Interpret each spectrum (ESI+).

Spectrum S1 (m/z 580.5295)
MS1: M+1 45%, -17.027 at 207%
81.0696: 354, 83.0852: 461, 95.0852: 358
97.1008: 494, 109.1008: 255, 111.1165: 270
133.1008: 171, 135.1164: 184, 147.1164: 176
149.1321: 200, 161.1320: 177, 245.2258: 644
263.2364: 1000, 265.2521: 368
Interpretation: Likely formula C36H66O4 ([M+NH4]+, ion C36H70NO4+). Likely class: Fatty Acyls. RT = 494 s Energy setting: 35.
Candidates for C36H66O4 [M+NH4]+, with the chance of each: 0.08 Ricinoleic acid-C18:1, CCCCCCCCC=CCCCCCCCC(=O)OC(CC=CCCCCCCCC(=O)O)CCCCCC | 0.04 FAHFA 36:2, CCCCCCCCC=CCCCCCCCC(=O)OC(C=CCCCCCCCC)CCCCCCC(=O)O | 0.88 none of these
Assigned peaks: 81.0696: C6H9+ | 83.0852: C6H11+ | 95.0852: C7H11+ | 97.1008: C7H13+ | 109.1008: C8H13+ | 111.1165: C8H15+ | 133.1008: C10H13+ | 135.1164: C10H15+ | 147.1164: C11H15+ | 149.1321: C11H17+ | 161.1320: C12H17+ | 245.2258: C18H29+ | 263.2364: C18H31O+ | 265.2521: C18H33O+

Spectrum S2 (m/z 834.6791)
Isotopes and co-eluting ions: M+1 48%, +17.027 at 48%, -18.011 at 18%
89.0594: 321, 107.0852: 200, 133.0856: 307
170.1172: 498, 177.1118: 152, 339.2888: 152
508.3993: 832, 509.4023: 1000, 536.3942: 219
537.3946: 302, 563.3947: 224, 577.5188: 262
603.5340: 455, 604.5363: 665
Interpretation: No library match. Formula: undetermined. Fragments with one fitting formula: 170.1172 C9H16NO2+, 133.0856 C6H13O3+, 107.0852 C8H11+, 89.0594 C4H9O2+. RT = 525 s Energy setting: 35.

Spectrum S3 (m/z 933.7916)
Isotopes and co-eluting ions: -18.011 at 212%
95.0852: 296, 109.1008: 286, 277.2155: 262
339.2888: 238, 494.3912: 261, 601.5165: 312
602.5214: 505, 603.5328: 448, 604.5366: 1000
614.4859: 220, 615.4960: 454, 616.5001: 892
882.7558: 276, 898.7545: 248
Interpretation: Composition C57H106NO8+; not identified further. The selected precursor is its M+1 isotope peak. RT = 612 s Energy setting: 35.

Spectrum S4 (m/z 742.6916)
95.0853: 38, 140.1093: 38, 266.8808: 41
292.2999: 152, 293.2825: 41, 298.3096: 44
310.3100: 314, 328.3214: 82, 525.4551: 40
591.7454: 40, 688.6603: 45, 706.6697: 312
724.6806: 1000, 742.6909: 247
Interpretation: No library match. Candidate ion formulas, none certain: C45H92NO6+, score 0.90. The first would be C45H91NO6 as [M+H]+. If C45H92NO6+: fragment formulas: 724.6806 C45H90NO5+, 706.6697 C45H88NO4+, 688.6603 C45H86NO3+, 310.3100 C20H40NO+, 298.3096 C19H40NO+, 293.2825 C20H37O+, 292.2999 C20H38N+. Mass differences fit H2O to 724.6806, 2 H2O to 706.6697. RT = 617 s Energy setting: 35.

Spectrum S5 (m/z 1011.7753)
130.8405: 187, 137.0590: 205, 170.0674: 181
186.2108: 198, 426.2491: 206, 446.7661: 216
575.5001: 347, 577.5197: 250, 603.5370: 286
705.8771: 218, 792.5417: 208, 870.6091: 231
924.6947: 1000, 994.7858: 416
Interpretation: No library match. Formula: undetermined. RT = 582 s Energy setting: 35.

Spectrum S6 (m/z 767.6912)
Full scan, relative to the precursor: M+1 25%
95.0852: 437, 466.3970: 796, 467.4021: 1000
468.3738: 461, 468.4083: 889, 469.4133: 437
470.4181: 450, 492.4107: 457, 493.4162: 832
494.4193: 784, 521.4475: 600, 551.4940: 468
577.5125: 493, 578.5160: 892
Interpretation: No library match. Formula: undetermined. Fragments with one fitting formula: 95.0852 C7H11+. RT = 663 s Energy setting: 35.

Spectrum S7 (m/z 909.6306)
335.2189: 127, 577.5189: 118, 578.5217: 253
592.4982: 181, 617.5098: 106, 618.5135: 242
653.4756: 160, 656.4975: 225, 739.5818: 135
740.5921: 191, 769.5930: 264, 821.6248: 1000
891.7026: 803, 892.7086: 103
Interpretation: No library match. Formula: undetermined. RT = 604 s Energy setting: 35.

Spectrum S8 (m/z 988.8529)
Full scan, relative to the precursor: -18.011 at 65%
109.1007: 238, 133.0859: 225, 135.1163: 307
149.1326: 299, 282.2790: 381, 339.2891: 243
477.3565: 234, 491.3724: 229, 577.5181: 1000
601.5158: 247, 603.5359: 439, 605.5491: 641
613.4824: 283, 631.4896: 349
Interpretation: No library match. Formula: undetermined. Fragments with one fitting formula: 149.1326 C11H17+, 135.1163 C10H15+, 133.0859 C6H13O3+, 109.1007 C8H13+. RT = 616 s Energy setting: 35.

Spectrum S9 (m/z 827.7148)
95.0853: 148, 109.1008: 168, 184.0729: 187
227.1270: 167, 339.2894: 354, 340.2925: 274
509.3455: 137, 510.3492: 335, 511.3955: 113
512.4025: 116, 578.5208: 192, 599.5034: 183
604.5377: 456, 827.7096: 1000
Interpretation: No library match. Formula: undetermined. Fragments with one fitting formula: 109.1008 C8H13+, 95.0853 C7H11+. RT = 492 s Energy setting: 35.

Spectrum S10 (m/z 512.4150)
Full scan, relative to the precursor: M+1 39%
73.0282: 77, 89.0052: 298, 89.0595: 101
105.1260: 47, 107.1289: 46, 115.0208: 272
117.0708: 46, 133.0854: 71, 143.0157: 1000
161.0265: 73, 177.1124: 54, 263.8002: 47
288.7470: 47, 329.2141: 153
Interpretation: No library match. Formula: undetermined. Fragments with one fitting formula: 133.0854 C6H13O3+, 89.0595 C4H9O2+, 73.0282 C3H5O2+. RT = 479 s Energy setting: 35.

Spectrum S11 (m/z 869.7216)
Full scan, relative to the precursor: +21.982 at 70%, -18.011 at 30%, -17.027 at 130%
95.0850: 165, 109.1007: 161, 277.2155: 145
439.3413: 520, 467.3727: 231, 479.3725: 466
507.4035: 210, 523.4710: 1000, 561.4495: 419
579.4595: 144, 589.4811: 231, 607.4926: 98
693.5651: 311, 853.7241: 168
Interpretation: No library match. Formula: undetermined. Fragments with one fitting formula: 109.1007 C8H13+, 95.0850 C7H11+. RT = 515 s Energy setting: 35.

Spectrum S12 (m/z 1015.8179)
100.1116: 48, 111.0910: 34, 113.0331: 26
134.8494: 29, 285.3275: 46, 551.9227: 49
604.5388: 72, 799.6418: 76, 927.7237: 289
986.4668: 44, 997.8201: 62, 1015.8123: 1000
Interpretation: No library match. Formula: undetermined. Fragments with one fitting formula: 111.0910 C6H11N2+, 100.1116 C6H14N+. RT = 623 s Energy setting: 35.

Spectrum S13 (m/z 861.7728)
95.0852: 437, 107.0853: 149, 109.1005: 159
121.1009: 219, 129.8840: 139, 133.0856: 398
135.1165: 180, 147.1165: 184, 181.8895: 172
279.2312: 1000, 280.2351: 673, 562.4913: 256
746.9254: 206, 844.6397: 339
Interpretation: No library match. Formula: undetermined. Fragments with one fitting formula: 147.1165 C11H15+, 135.1165 C10H15+, 133.0856 C6H13O3+, 121.1009 C9H13+, 109.1005 C8H13+, 107.0853 C8H11+, 95.0852 C7H11+. RT = 642 s Energy setting: 35.

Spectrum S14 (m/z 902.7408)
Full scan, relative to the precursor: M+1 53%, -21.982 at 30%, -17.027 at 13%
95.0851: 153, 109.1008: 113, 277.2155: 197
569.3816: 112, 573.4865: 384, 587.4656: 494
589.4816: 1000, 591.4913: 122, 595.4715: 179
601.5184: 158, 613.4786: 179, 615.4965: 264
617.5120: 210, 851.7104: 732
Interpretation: Best ion formula, uncertain: C55H100NO8+. RT = 500 s Energy setting: 35.
Assigned peaks: 95.0851: C7H11+ | 109.1008: C8H13+ | 277.2155: C18H29O2+ | 573.4865: C37H65O4+ | 587.4656: C37H63O5+ | 589.4816: C37H65O5+ | 601.5184: C39H69O4+ | 613.4786: C39H65O5+ | 615.4965: C39H67O5+ | 617.5120: C39H69O5+

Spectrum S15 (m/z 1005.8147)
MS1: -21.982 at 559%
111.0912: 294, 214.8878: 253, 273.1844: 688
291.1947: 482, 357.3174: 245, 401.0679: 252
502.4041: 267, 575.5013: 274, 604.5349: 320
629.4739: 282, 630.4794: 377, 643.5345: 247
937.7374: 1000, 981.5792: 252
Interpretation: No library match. Formula: undetermined. Fragments with one fitting formula: 111.0912 C6H11N2+. RT = 602 s Energy setting: 35.

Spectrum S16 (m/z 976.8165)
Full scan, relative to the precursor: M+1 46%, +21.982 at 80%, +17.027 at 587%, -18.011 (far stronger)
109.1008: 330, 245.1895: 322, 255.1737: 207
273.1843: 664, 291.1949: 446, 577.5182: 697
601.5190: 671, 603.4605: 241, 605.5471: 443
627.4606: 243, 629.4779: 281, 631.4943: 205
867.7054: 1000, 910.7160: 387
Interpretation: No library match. Formula: undetermined. Fragments with one fitting formula: 109.1008 C8H13+. RT = 604 s Energy setting: 35.

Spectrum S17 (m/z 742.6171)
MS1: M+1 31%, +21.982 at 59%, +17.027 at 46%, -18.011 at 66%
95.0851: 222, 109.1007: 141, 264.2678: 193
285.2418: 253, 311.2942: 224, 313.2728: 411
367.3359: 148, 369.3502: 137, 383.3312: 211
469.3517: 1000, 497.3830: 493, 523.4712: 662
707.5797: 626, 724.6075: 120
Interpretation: Likely formula C43H80O8 ([M+NH4]+, ion C43H84NO8+). Likely class: Glycerolipids. RT = 489 s Energy setting: 35.
Assigned peaks: 95.0851: C7H11+ | 109.1007: C8H13+ | 264.2678: C18H34N+ | 285.2418: C17H33O3+ | 311.2942: C20H39O2+ | 313.2728: C19H37O3+ | 367.3359: C27H43+ | 369.3502: C27H45+ | 469.3517: C27H49O6+ | 497.3830: C29H53O6+ | 523.4712: C33H63O4+ | 707.5797: C43H79O7+ | 724.6075: C43H82NO7+

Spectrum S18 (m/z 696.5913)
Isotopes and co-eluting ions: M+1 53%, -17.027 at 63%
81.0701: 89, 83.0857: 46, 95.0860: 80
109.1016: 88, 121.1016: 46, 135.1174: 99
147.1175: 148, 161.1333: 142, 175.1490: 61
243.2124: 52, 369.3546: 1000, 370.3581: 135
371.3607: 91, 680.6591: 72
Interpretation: Best ion formula, uncertain: C45H78NO4+. A better scan would help confirm this. RT = 584 s Energy setting: 35.

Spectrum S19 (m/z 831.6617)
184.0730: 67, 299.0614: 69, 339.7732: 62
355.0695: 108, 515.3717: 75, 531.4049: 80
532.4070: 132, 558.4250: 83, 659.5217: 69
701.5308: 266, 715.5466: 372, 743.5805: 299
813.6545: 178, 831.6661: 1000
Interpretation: Best ion formula, uncertain: C46H91N2O10+. A better scan would help confirm this. RT = 583 s Energy setting: 35.
Assigned peaks: 184.0730: C9H12O4+• | 701.5308: C38H73N2O9+ | 715.5466: C39H75N2O9+ | 813.6545: C46H89N2O9+ | 831.6661: precursor

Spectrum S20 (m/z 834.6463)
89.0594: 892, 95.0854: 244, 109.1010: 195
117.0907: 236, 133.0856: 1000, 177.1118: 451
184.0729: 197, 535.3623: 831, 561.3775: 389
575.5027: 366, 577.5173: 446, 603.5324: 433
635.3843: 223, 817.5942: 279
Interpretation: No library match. Formula: undetermined. Fragments with one fitting formula: 133.0856 C6H13O3+, 117.0907 C6H13O2+, 109.1010 C8H13+, 95.0854 C7H11+, 89.0594 C4H9O2+. RT = 495 s Energy setting: 35.

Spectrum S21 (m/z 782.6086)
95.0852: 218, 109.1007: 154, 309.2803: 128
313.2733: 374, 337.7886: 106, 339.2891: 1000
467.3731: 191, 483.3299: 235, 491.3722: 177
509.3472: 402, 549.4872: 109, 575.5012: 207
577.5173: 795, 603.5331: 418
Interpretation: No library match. Formula: undetermined. Fragments with one fitting formula: 109.1007 C8H13+, 95.0852 C7H11+. RT = 492 s Energy setting: 35.

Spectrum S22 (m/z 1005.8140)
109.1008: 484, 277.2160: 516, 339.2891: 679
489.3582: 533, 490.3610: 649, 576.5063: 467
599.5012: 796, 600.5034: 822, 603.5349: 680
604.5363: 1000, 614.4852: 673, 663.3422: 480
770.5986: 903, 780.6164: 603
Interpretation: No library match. Formula: undetermined. Fragments with one fitting formula: 109.1008 C8H13+. RT = 549 s Energy setting: 35.

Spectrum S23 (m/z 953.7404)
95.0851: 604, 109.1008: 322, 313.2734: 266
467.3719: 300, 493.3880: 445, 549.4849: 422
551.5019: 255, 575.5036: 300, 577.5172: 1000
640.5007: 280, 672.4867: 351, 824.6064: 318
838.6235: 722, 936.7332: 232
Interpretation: Best ion formula, uncertain: C57H102NaO9+. The spectrum may be mixed. RT = 535 s Energy setting: 35.
Assigned peaks: 95.0851: C7H11+ | 109.1008: C8H13+ | 313.2734: C19H37O3+ | 467.3719: C28H51O5+ | 493.3880: C30H53O5+ | 551.5019: C35H67O4+ | 575.5036: C37H67O4+ | 577.5172: C37H69O4+ | 640.5007: C39H69NaO5+• | 838.6235: C50H87NaO8+• | 936.7332: C57H101NaO8+•

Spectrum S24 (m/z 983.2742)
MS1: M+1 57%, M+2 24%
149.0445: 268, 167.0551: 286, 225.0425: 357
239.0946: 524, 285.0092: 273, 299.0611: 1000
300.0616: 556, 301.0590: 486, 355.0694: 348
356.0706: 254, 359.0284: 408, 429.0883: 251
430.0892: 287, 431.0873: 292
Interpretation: Likely siloxane background ion. RT = 614 s Energy setting: 35.

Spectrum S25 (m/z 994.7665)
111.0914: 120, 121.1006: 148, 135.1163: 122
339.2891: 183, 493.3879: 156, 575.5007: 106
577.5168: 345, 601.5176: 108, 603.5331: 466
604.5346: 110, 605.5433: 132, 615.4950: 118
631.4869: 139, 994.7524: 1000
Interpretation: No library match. Formula: undetermined. Fragments with one fitting formula: 135.1163 C10H15+, 121.1006 C9H13+, 111.0914 C6H11N2+. The spectrum may be mixed. RT = 561 s Energy setting: 35.

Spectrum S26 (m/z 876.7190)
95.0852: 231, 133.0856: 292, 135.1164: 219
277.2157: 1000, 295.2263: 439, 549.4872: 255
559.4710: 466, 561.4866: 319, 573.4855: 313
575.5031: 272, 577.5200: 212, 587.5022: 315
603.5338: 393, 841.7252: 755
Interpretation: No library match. Formula: undetermined. Fragments with one fitting formula: 135.1164 C10H15+, 133.0856 C6H13O3+, 95.0852 C7H11+. The spectrum may be mixed. RT = 606 s Energy setting: 35.

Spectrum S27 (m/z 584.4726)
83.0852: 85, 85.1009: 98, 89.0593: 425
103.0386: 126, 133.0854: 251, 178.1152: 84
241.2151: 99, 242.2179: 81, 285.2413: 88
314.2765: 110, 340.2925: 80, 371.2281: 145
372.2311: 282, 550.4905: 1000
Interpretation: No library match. Formula: undetermined. Fragments with one fitting formula: 133.0854 C6H13O3+, 103.0386 C4H7O3+, 89.0593 C4H9O2+, 85.1009 C6H13+, 83.0852 C6H11+. The spectrum may be mixed. RT = 500 s Energy setting: 35.

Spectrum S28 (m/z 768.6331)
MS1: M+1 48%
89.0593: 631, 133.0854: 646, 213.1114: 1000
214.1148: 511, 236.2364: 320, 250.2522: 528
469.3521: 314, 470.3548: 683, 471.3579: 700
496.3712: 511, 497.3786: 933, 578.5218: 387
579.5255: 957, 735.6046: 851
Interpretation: Best ion formula, uncertain: C45H86NO8+. RT = 535 s Energy setting: 35.

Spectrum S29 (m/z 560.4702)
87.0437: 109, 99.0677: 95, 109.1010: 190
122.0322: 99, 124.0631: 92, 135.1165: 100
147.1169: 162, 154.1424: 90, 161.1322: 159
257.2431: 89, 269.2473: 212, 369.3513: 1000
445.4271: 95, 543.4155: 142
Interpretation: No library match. Formula: undetermined. Fragments with one fitting formula: 161.1322 C12H17+, 147.1169 C11H15+, 135.1165 C10H15+, 109.1010 C8H13+, 87.0437 C4H7O2+. RT = 482 s Energy setting: 35.

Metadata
MS platform: Obitrap ID-X Tribrid
Method: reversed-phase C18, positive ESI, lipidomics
Run type: pooled QC
This injection: material: Bone
Project: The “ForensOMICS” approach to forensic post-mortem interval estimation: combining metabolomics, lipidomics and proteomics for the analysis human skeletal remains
